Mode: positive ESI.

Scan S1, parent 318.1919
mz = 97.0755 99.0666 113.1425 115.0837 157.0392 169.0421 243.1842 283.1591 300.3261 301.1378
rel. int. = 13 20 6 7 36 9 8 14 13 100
The ion is C15H28NO6+. This scan alone may not settle the call. Much of the strong signal is not assigned to this ion. It comes off at 11.3 min.

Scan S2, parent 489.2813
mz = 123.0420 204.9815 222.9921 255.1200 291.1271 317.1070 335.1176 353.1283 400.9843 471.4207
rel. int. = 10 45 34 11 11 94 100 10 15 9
Best ion formula, uncertain: C26H42NaO7+. This scan alone may not settle the call. Much of the strong signal is not assigned to this ion. It comes off at 11.3 min.

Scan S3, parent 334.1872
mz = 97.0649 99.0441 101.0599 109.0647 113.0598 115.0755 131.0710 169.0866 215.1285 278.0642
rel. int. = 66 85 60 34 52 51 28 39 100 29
annotation = [C6H9O+] [C5H7O2+] [C5H9O2+] [C7H9O+] [C6H9O2+] [C6H11O2+] [C6H11O3+] [C9H13O3+] [C11H19O4+] -
Best ion formula, uncertain: C15H28NO7+. The call may need more than this one scan. (p = 0.78). It comes off at 11.4 min.

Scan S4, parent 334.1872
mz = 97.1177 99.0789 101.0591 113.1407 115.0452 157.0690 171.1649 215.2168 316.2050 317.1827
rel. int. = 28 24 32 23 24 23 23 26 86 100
Unknown. It comes off at 11.4 min.

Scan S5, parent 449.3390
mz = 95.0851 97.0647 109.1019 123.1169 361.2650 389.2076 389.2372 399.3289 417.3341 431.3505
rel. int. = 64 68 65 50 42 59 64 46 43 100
Best ion formula, uncertain: C26H45N2O4+. This scan alone may not settle the call. It comes off at 11.4 min.

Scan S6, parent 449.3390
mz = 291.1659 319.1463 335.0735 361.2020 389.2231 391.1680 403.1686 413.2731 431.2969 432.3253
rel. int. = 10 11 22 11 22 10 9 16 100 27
Best ion formula, uncertain: C26H45N2O4+. This scan alone may not settle the call. Much of the strong signal is not assigned to this ion. It comes off at 11.4 min.

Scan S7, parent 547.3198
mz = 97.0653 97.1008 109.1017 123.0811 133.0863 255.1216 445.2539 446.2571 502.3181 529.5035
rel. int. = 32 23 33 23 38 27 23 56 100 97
By mass alone: 133.0863 C6H13O3+, 123.0811 C8H11O+, 109.1017 C8H13+, 97.1008 C7H13+, 97.0653 C6H9O+. Commonly read as 133.0863 (polyethylene glycol unit), though other structures fit. It comes off at 11.4 min.

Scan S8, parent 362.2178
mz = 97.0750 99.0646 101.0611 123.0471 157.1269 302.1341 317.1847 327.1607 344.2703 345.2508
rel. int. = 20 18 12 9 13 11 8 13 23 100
The ion is C17H32NO7+. This scan alone may not settle the call. Much of the strong signal is not assigned to this ion. It comes off at 11.5 min.

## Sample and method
Species: Homo sapiens
MS platform: LTQ Velos ETD
Method: LC-MS/MS lipidomics positive mode
Clinical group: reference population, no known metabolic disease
Material: blood plasma
Title: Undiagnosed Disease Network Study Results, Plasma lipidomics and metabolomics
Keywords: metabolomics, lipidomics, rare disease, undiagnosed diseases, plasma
